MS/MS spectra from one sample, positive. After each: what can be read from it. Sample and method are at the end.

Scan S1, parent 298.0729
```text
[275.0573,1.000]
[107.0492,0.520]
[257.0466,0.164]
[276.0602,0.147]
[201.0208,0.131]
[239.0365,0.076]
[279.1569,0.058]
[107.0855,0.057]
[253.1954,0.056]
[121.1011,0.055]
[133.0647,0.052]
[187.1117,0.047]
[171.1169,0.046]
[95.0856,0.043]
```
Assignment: By mass alone: 107.0855 C8H11+. It comes off at 3.2 min.

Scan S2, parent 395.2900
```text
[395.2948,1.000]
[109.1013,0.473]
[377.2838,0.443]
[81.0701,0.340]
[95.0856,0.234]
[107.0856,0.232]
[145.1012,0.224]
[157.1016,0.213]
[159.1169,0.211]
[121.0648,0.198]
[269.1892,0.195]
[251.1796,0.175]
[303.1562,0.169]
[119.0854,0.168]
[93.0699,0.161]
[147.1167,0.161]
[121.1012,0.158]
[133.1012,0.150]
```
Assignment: By mass alone: 159.1169 C12H15+, 157.1016 C12H13+, 147.1167 C11H15+, 145.1012 C11H13+, 133.1012 C10H13+, 119.0854 C9H11+, 109.1013 C8H13+, 107.0856 C8H11+, 95.0856 C7H11+, 93.0699 C7H9+, 81.0701 C6H9+. It comes off at 3.2 min.

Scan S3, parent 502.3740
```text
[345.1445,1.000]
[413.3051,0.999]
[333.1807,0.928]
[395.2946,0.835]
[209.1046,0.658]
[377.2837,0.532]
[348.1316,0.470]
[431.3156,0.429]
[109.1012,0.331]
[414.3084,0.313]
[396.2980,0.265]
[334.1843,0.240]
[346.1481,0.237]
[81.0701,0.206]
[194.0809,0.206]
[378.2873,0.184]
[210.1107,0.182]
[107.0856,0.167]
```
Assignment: The ion is C27H52NO7+. Class: Steroids and steroid derivatives. It comes off at 3.2 min.
Peak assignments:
  81.0701 C6H9+
  107.0856 C8H11+
  109.1012 C8H13+
  194.0809 C10H12NO3+
  209.1046 C11H15NO3+•
  413.3051 C27H41O3+ loss of H11NO4
  431.3156 C27H43O4+ loss of H9NO3

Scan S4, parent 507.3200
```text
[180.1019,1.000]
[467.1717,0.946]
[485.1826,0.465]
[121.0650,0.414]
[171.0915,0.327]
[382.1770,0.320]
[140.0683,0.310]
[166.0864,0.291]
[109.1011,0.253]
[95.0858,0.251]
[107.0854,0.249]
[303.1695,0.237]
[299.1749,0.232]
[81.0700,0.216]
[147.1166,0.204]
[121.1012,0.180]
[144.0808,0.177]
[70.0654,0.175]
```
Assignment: By mass alone: 171.0915 C11H11N2+, 147.1166 C11H15+, 144.0808 C10H10N+, 109.1011 C8H13+, 107.0854 C8H11+, 95.0858 C7H11+, 81.0700 C6H9+, 70.0654 C4H8N+. It comes off at 3.2 min.

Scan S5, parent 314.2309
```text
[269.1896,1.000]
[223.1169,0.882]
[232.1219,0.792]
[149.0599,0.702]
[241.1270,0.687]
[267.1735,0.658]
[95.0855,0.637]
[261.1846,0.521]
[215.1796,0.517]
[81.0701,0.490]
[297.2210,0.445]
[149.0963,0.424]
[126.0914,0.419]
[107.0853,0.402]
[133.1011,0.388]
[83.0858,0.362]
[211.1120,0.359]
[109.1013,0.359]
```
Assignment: Best ion formula, uncertain: C17H32NO4+. A better scan would help confirm this. It comes off at 3.3 min.
Peak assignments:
  81.0701 C6H9+
  83.0858 C6H11+
  95.0855 C7H11+
  107.0853 C8H11+
  109.1013 C8H13+
  133.1011 C10H13+
  149.0599 C9H9O2+
  149.0963 C10H13O+
  215.1796 C16H23+ loss of CH9NO4
  261.1846 C17H25O2+ loss of 2 H2O + NH3

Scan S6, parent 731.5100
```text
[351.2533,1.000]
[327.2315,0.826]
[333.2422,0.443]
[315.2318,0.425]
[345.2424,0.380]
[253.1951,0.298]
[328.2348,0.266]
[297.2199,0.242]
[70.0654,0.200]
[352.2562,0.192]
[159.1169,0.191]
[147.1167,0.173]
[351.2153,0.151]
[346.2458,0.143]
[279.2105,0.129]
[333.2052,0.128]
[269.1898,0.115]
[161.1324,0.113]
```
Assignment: By mass alone: 161.1324 C12H17+, 159.1169 C12H15+, 147.1167 C11H15+, 70.0654 C4H8N+. It comes off at 3.5 min.

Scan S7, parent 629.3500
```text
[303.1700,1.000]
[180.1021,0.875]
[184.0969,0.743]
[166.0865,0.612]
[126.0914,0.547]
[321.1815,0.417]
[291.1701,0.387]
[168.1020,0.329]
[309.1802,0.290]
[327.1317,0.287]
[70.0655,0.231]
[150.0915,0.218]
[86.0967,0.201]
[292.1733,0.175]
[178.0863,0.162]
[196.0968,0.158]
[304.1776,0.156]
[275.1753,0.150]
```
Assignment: Best ion formula, uncertain: C33H49N4O8+. It comes off at 3.6 min.
Peak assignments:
  70.0655 C4H8N+
  86.0967 C5H12N+
  126.0914 C7H12NO+
  150.0915 C9H12NO+
  166.0865 C9H12NO2+
  168.1020 C9H14NO2+
  178.0863 C10H12NO2+
  180.1021 C10H14NO2+
  184.0969 C9H14NO3+
  196.0968 C10H14NO3+
  275.1753 C16H23N2O2+
  291.1701 C16H23N2O3+
  303.1700 C17H23N2O3+
  309.1802 C16H25N2O4+
  321.1815 C17H25N2O4+

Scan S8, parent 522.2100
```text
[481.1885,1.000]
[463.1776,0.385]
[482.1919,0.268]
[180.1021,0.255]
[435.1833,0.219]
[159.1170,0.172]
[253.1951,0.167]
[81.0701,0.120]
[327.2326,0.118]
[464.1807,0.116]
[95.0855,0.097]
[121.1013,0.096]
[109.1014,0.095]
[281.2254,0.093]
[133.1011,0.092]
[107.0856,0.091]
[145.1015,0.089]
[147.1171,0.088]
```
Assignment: By mass alone: 159.1170 C12H15+, 147.1171 C11H15+, 145.1015 C11H13+, 133.1011 C10H13+, 109.1014 C8H13+, 107.0856 C8H11+, 95.0855 C7H11+, 81.0701 C6H9+. Formula candidates: C27H33NNaO8+ (score 0.15, explains 96%). It comes off at 3.6 min.

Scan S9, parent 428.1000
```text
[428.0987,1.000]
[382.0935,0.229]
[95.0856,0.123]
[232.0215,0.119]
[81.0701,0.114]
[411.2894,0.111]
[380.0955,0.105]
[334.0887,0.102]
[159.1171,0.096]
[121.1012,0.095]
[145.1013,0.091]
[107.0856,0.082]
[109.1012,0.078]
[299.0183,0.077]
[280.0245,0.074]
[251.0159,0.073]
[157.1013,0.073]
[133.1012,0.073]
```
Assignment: Precursor loses CH2O2 to 382.0935, CH4S to 380.0955. Formula candidates: C18H22NO9S+ (score 0.73, explains 95%). The first would be C18H21NO9S as [M+H]+. Under C18H22NO9S+: peaks explained: 382.0935 C17H20NO7S+, 380.0955 C17H18NO9+, 159.1171 C12H15+, 157.1013 C12H13+, 145.1013 C11H13+, 133.1012 C10H13+, 109.1012 C8H13+, 107.0856 C8H11+, 95.0856 C7H11+, 81.0701 C6H9+. It comes off at 3.6 min.

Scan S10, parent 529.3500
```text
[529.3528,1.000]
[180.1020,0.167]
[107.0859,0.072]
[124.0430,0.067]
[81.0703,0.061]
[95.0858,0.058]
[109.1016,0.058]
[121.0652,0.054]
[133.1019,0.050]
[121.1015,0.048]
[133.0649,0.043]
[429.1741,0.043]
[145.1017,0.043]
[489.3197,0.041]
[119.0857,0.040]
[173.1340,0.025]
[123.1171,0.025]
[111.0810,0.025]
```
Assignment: By mass alone: 145.1017 C11H13+, 133.1019 C10H13+, 123.1171 C9H15+, 119.0857 C9H11+, 111.0810 C7H11O+, 109.1016 C8H13+, 107.0859 C8H11+, 95.0858 C7H11+, 81.0703 C6H9+. It comes off at 3.7 min.

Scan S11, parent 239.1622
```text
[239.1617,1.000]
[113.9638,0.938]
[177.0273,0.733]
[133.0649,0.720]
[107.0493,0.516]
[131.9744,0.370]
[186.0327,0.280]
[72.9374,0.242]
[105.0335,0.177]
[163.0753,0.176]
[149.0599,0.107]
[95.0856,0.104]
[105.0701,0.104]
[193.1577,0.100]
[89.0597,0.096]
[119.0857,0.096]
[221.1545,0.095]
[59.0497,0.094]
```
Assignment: Precursor loses CH2O2 to 193.1577. By mass alone: 89.0597 C4H9O2+, 59.0497 C3H7O+. It comes off at 3.7 min.

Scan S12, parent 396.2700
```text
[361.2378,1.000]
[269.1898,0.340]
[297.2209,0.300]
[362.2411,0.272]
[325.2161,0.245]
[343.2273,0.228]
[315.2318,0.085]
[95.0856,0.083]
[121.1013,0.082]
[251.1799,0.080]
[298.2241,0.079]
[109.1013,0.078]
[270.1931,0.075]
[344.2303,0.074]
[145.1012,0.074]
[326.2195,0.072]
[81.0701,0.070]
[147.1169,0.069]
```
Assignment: By mass alone: 147.1169 C11H15+, 145.1012 C11H13+, 109.1013 C8H13+, 95.0856 C7H11+, 81.0701 C6H9+. It comes off at 3.7 min.

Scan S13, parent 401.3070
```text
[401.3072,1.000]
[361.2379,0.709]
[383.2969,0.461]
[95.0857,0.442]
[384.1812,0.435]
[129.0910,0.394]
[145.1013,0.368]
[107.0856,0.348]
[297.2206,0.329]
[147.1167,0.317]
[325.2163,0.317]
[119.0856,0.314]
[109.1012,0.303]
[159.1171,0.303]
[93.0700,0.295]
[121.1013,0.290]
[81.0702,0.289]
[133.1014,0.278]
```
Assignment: Best ion formula, uncertain: C26H41O3+. It comes off at 3.8 min.
Peak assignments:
  81.0702 C6H9+
  93.0700 C7H9+
  95.0857 C7H11+
  107.0856 C8H11+
  109.1012 C8H13+
  119.0856 C9H11+
  129.0910 C7H13O2+
  133.1014 C10H13+
  145.1013 C11H13+
  147.1167 C11H15+
  159.1171 C12H15+
  297.2206 C21H29O+
  383.2969 C26H39O2+ loss of H2O
  401.3072 C26H41O3+ precursor
Candidates, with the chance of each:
  Maxacalcitol, C=C1C(=CC=C2CCCC3(C)C2CCC3C(C)OCCC(C)(C)O)CC(O)CC1O as [M+H-H2O]+ 7%
  CCC1C(O)C2C(CC(O)C3(C)C(C(C)CCC(=O)O)CCC23)C2(C)CCC(O)CC12 as [M+H-2H2O]+ 5%
  something else 88%

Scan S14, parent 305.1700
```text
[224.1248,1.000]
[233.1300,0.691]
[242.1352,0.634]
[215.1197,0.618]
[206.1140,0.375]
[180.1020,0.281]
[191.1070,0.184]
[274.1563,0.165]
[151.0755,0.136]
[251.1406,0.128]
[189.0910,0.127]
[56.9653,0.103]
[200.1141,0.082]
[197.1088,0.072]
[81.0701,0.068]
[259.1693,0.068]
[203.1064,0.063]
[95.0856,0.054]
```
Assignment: By mass alone: 95.0856 C7H11+, 81.0701 C6H9+. It comes off at 3.9 min.

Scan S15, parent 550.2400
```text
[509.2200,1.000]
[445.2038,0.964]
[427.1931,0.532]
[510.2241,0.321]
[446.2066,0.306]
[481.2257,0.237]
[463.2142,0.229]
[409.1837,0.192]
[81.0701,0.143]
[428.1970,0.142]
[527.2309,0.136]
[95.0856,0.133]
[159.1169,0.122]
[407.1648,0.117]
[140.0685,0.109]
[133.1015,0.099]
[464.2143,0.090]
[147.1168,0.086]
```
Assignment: By mass alone: 159.1169 C12H15+, 147.1168 C11H15+, 133.1015 C10H13+, 95.0856 C7H11+, 81.0701 C6H9+. Formula candidates: C29H37NNaO8+ (score 0.09, explains 96%). It comes off at 4.1 min.

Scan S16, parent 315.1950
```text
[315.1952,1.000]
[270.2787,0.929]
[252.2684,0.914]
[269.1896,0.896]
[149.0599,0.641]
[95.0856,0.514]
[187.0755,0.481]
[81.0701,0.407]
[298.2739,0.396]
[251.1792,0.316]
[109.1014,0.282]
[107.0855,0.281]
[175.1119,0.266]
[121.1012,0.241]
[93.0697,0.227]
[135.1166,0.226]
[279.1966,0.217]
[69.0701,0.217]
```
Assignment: The ion is C20H27O3+. It comes off at 4.2 min.
Peak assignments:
  69.0701 C5H9+
  81.0701 C6H9+
  93.0697 C7H9+
  95.0856 C7H11+
  107.0855 C8H11+
  109.1014 C8H13+
  135.1166 C10H15+
  149.0599 C9H9O2+
  175.1119 C12H15O+
  187.0755 C12H11O2+
  251.1792 C19H23+ loss of CH2O2 + H2O
  269.1896 C19H25O+ loss of CH2O2
  315.1952 C20H27O3+ precursor
Candidates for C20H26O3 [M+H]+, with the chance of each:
  CC(C)c1ccc2c(c1)C(=O)CC1C(C)(C(=O)O)CCCC21C 9%
  12-Oxograndiflorenic acid, C=C1CC23CCC4C(C)(C(=O)O)CCCC4(C)C2=CC(=O)C1C3 9%
  something else 82%

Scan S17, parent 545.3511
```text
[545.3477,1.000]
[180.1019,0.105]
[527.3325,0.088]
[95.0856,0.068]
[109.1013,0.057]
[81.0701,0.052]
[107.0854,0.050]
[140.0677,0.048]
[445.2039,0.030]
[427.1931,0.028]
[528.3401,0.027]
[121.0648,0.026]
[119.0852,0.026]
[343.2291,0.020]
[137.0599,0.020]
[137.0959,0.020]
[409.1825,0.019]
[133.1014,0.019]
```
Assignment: By mass alone: 133.1014 C10H13+, 119.0852 C9H11+, 109.1013 C8H13+, 107.0854 C8H11+, 95.0856 C7H11+, 81.0701 C6H9+. It comes off at 4.2 min.

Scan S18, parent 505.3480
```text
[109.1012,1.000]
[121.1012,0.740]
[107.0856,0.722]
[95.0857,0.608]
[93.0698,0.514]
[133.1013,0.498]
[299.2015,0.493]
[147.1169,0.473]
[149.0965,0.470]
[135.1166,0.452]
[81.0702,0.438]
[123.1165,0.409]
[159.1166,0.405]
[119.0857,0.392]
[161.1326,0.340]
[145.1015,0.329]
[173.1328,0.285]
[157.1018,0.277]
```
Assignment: Ion C30H49O6+, likely [M+H]+ of C30H48O6; structure open. A better scan would help confirm this. It comes off at 4.2 min.
Peak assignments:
  81.0702 C6H9+
  93.0698 C7H9+
  95.0857 C7H11+
  107.0856 C8H11+
  109.1012 C8H13+
  119.0857 C9H11+
  123.1165 C9H15+
  133.1013 C10H13+
  135.1166 C10H15+
  145.1015 C11H13+
  147.1169 C11H15+
  149.0965 C10H13O+
  157.1018 C12H13+
  159.1166 C12H15+
  161.1326 C12H17+
  173.1328 C13H17+
  299.2015 C20H27O2+

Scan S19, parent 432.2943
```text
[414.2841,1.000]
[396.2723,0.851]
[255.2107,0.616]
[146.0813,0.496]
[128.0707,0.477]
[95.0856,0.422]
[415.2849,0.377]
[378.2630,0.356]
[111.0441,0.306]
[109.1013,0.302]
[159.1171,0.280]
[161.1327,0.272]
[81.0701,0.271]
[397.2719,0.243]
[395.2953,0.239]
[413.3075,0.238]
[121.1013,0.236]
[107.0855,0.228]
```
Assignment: Precursor loses H2O to 414.2841, 2 H2O to 396.2723, 3 H2O to 378.2630. Formula candidates: C22H42NO7+ (score 0.90, explains 83%). The first would be C22H41NO7 as [M+H]+. Under C22H42NO7+: fragment formulas: 414.2841 C22H40NO6+, 396.2723 C22H38NO5+, 378.2630 C22H36NO4+, 255.2107 C19H27+, 161.1327 C12H17+, 159.1171 C12H15+, 146.0813 C6H12NO3+, 128.0707 C6H10NO2+, 111.0441 C6H7O2+, 109.1013 C8H13+, 107.0855 C8H11+, 95.0856 C7H11+, 81.0701 C6H9+. It comes off at 4.2 min.

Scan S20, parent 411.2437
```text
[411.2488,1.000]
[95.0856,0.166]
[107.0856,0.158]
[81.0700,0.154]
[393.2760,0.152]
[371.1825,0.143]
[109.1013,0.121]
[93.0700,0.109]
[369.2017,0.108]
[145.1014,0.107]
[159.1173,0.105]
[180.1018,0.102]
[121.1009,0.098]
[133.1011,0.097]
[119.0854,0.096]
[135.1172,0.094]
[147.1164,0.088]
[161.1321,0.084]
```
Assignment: By mass alone: 161.1321 C12H17+, 159.1173 C12H15+, 147.1164 C11H15+, 145.1014 C11H13+, 135.1172 C10H15+, 133.1011 C10H13+, 119.0854 C9H11+, 109.1013 C8H13+, 107.0856 C8H11+, 95.0856 C7H11+, 93.0700 C7H9+, 81.0700 C6H9+. Formula candidates: C28H31N2O+ (score 0.13, explains 79%). It comes off at 4.3 min.

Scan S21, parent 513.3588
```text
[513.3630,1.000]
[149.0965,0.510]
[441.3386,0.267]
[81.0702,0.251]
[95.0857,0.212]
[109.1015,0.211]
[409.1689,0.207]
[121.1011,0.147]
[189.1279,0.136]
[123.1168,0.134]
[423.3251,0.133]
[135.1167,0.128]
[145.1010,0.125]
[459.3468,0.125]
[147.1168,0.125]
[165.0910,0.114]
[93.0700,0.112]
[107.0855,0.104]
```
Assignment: By mass alone: 147.1168 C11H15+, 145.1010 C11H13+, 135.1167 C10H15+, 123.1168 C9H15+, 109.1015 C8H13+, 107.0855 C8H11+, 95.0857 C7H11+, 93.0700 C7H9+, 81.0702 C6H9+. Formula candidates: C32H49O5+ (score 0.40, explains 90%). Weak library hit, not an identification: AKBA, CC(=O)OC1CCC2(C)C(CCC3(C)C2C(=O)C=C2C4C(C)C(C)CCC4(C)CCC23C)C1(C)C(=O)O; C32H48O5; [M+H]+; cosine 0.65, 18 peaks. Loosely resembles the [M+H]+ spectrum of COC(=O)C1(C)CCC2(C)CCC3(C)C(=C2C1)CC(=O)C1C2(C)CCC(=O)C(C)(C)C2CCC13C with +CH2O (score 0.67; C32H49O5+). It comes off at 4.3 min.

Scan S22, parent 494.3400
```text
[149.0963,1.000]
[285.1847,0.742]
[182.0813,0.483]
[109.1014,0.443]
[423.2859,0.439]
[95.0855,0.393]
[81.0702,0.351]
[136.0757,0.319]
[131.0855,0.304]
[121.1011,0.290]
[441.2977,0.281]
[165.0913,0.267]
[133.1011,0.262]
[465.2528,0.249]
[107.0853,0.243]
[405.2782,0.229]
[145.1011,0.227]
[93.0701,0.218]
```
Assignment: By mass alone: 145.1011 C11H13+, 133.1011 C10H13+, 131.0855 C10H11+, 109.1014 C8H13+, 107.0853 C8H11+, 95.0855 C7H11+, 93.0701 C7H9+, 81.0702 C6H9+. Formula candidates: C28H49NO4P+ (score 0.40, explains 90%). It comes off at 4.3 min.

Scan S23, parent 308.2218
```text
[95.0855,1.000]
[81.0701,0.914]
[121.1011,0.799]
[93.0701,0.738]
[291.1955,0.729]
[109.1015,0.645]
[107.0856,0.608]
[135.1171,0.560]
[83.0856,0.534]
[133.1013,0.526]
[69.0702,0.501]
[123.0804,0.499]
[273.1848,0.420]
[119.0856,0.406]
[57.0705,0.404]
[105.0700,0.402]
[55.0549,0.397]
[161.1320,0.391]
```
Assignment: Best ion formula, uncertain: C18H30NO3+. A better scan would help confirm this. It comes off at 4.4 min.
Peak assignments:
  55.0549 C4H7+
  57.0705 C4H9+
  69.0702 C5H9+
  81.0701 C6H9+
  83.0856 C6H11+
  93.0701 C7H9+
  95.0855 C7H11+
  105.0700 C8H9+
  107.0856 C8H11+
  109.1015 C8H13+
  119.0856 C9H11+
  123.0804 C8H11O+
  133.1013 C10H13+
  135.1171 C10H15+
  161.1320 C12H17+
  273.1848 C18H25O2+ loss of H2O + NH3
  291.1955 C18H27O3+ loss of NH3

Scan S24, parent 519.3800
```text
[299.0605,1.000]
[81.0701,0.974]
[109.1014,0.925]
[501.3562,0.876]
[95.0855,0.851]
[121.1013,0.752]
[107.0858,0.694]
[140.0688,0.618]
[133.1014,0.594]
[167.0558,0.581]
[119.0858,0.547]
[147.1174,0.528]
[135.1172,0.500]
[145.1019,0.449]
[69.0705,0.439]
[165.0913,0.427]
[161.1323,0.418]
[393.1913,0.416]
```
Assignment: By mass alone: 161.1323 C12H17+, 147.1174 C11H15+, 145.1019 C11H13+, 135.1172 C10H15+, 133.1014 C10H13+, 119.0858 C9H11+, 109.1014 C8H13+, 107.0858 C8H11+, 95.0855 C7H11+, 81.0701 C6H9+, 69.0705 C5H9+. It comes off at 4.4 min.

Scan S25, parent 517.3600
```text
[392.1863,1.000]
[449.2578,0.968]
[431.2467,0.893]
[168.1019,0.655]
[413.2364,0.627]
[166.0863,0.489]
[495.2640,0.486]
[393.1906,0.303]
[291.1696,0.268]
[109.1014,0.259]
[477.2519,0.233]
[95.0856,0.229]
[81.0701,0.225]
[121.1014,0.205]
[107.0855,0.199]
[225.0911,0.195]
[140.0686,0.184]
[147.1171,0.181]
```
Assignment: By mass alone: 147.1171 C11H15+, 109.1014 C8H13+, 107.0855 C8H11+, 95.0856 C7H11+, 81.0701 C6H9+. It comes off at 4.4 min.

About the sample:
Species: Rattus norvegicus
Instrument: Q Exactive
Preparation in this study: Fecal pellets (50 mg) extracted with 50% MeOH, bead homogenized, lyophilized, resuspended in 50% MeOH; Vanquish UHPLC Kinetex C18, Q Exactive, positive mode, MS/MS.
Run details: material: feces
Study: ONR RatStudy
